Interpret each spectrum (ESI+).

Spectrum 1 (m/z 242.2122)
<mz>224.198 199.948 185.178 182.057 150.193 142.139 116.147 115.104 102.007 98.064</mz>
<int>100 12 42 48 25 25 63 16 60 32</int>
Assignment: Best ion formula, uncertain: C14H28NO2+. Some main peaks are unassigned, so the spectrum may be mixed. tR 668 s.

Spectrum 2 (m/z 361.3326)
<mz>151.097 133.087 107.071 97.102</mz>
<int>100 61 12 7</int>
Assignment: [M+H]+ of C21H44O4; a weak lead is 2-[2-(2-pentadecoxyethoxy)ethoxy]ethanol, CCCCCCCCCCCCCCCOCCOCCOCCO or something close to it. Likely class: Organooxygen compounds. (p = 0.52). tR 649 s.
Ranked candidates for C21H44O4 [M+H]+: 2-[2-(2-pentadecoxyethoxy)ethoxy]ethanol, CCCCCCCCCCCCCCCOCCOCCOCCO: 0.31 | something else: 0.69
Peak formulas, by exact mass: 97.102 C7H13+ | 107.071 C4H11O3+ | 151.097 C6H15O4+

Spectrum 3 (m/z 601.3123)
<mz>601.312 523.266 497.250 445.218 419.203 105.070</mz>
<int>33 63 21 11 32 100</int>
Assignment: Neutral losses: C6H6 to 523.266. Fragments with one fitting formula: 105.070 C8H9+. No formula scored well. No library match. tR 651 s.

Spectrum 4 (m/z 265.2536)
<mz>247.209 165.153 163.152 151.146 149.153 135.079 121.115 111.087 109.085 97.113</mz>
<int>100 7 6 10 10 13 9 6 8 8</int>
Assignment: The ion is C18H33O+. This scan alone may not settle the call. Some main peaks are unassigned, so the spectrum may be mixed. tR 652 s.

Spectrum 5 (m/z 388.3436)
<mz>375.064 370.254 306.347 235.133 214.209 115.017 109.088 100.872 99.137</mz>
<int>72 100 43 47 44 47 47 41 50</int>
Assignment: Best ion formula, uncertain: C22H46NO4+. This scan alone may not settle the call. tR 649 s.

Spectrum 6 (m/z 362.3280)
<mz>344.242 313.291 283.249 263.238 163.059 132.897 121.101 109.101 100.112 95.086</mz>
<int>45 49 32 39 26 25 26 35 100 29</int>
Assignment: Best ion formula, uncertain: C20H44NO4+. This scan alone may not settle the call. tR 642 s.

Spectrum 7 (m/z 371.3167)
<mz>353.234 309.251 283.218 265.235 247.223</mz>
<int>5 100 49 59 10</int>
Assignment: The ion is C22H43O4+. This scan alone may not settle the call. Some main peaks are unassigned, so the spectrum may be mixed. tR 669 s.

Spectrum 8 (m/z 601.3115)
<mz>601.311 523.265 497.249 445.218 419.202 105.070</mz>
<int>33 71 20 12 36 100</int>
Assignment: Neutral losses: C6H6 to 523.265. Fragments with one fitting formula: 105.070 C8H9+. Formula candidates: C44H41O2+ (100% of fragment height). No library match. tR 639 s.

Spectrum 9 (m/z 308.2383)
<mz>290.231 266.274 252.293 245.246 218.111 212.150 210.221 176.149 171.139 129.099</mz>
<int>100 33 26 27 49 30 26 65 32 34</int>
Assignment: No formula scored well. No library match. tR 667 s.

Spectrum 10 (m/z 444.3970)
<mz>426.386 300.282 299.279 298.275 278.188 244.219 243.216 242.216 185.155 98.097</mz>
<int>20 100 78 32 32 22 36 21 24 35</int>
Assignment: Best ion formula, uncertain: C26H52NO4+. What was isolated is the M+2 isotope of that ion. tR 657 s.

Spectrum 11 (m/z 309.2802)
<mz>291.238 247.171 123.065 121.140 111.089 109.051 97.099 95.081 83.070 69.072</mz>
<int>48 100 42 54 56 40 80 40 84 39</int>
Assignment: Best ion formula, uncertain: C20H37O2+. Some main peaks are unassigned, so the spectrum may be mixed. tR 652 s.

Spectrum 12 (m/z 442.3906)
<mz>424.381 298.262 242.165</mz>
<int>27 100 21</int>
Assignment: Best ion formula, uncertain: C26H52NO4+. Some main peaks are unassigned, so the spectrum may be mixed. tR 659 s.

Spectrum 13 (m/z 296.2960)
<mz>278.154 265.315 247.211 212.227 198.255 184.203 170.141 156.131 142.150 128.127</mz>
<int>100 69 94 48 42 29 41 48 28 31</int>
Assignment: The ion is C19H38NO+. This scan alone may not settle the call. Some main peaks are unassigned, so the spectrum may be mixed. tR 630 s.

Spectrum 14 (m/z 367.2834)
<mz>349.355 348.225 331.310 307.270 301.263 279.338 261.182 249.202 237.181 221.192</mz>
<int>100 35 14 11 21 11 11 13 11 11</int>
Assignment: The ion is C20H40NaO4+. This ion alone may not settle the call. tR 633 s.

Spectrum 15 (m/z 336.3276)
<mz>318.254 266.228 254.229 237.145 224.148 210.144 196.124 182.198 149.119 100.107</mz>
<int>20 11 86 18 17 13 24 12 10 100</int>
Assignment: Best ion formula, uncertain: C22H42NO+. This scan alone may not settle the call. Some main peaks are unassigned, so the spectrum may be mixed. tR 645 s.

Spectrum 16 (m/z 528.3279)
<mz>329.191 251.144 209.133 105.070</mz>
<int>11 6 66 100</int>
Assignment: Formula candidates: C38H42NO+ (93% of fragment height). If right, neutral C38H41NO, [M+H]+. If C38H42NO+: peaks explained: 329.191 C24H25O+, 251.144 C18H19O+, 209.133 C16H17+, 105.070 C8H9+. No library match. tR 660 s.

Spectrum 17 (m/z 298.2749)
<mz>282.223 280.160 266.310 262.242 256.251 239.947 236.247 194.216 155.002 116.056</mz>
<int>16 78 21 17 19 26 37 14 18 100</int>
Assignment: The ion is C18H36NO2+. Some main peaks are unassigned, so the spectrum may be mixed. tR 661 s.

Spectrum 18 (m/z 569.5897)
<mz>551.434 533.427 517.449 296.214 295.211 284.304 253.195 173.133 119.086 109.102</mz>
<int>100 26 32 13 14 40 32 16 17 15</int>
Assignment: Fragments with one fitting formula: 173.133 C13H17+, 119.086 C9H11+, 109.102 C8H13+. No formula scored well. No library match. tR 673 s.

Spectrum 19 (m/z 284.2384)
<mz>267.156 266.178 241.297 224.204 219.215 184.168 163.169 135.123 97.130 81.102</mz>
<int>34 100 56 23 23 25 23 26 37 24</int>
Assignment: Best ion formula, uncertain: C20H30N+. This scan alone may not settle the call. Some main peaks are unassigned, so the spectrum may be mixed. tR 631 s.

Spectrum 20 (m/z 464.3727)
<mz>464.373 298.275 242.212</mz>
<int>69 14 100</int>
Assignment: Best ion formula, uncertain: C26H51NNaO4+. (p = 0.60). tR 663 s.
Peak formulas, by exact mass: 242.212 C14H28NO2+ | 298.275 C18H36NO2+ | 464.373 C26H51NNaO4+ precursor

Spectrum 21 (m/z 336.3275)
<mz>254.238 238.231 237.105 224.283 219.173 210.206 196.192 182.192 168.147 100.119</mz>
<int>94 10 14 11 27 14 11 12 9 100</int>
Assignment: Best ion formula, uncertain: C22H42NO+. This scan alone may not settle the call. Some main peaks are unassigned, so the spectrum may be mixed. tR 654 s.

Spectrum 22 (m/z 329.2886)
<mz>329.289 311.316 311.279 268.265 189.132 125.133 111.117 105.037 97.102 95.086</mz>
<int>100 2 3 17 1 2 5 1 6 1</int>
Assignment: Neutral losses: H2O to 311.279. Fragments with one fitting formula: 125.133 C9H17+, 111.117 C8H15+, 97.102 C7H13+, 95.086 C7H11+. No formula scored well. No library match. tR 635 s.

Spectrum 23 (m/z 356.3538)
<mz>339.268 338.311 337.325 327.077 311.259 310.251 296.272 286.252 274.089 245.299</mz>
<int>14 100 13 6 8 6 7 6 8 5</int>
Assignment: Best ion formula, uncertain: C22H46NO2+. Some main peaks are unassigned, so the spectrum may be mixed. tR 642 s.

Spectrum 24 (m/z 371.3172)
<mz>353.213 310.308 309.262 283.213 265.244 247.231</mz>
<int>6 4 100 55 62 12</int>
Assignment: The ion is C22H43O4+. This scan alone may not settle the call. Some main peaks are unassigned, so the spectrum may be mixed. tR 647 s.

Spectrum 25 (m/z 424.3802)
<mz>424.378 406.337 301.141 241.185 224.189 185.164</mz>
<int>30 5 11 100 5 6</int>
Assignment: Best ion formula, uncertain: C26H50NO3+. This ion alone may not settle the call. Some main peaks are unassigned, so the spectrum may be mixed. tR 663 s.

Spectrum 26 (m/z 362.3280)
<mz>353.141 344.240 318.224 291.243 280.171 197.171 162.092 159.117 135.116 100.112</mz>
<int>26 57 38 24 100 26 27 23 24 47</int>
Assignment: Best ion formula, uncertain: C20H44NO4+. This scan alone may not settle the call. tR 633 s.

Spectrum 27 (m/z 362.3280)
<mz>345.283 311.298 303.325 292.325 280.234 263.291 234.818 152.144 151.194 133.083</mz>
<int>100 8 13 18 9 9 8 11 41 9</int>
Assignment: Best ion formula, uncertain: C20H44NO4+. This scan alone may not settle the call. Some main peaks are unassigned, so the spectrum may be mixed. tR 633 s.

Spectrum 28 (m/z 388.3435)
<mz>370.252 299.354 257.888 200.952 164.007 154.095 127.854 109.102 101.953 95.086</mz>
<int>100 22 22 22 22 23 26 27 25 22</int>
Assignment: Best ion formula, uncertain: C22H46NO4+. This scan alone may not settle the call. tR 660 s.

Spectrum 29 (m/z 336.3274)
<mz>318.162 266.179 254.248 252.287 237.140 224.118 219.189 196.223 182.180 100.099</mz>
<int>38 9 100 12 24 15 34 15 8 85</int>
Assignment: The ion is C22H42NO+. This scan alone may not settle the call. Some main peaks are unassigned, so the spectrum may be mixed. tR 663 s.

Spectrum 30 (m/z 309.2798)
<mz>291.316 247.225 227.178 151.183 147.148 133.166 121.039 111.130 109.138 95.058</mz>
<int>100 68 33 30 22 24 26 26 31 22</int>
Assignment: Best ion formula, uncertain: C20H37O2+. Some main peaks are unassigned, so the spectrum may be mixed. tR 661 s.

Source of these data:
Source: Homo sapiens
MS platform: LTQ Orbitrap Velos
Sample: treatment: SARS-CoV-2 infection (USA-WA1/2020); time: 24 h; material: cells; strain: HEK293T-ACE2
Dataset: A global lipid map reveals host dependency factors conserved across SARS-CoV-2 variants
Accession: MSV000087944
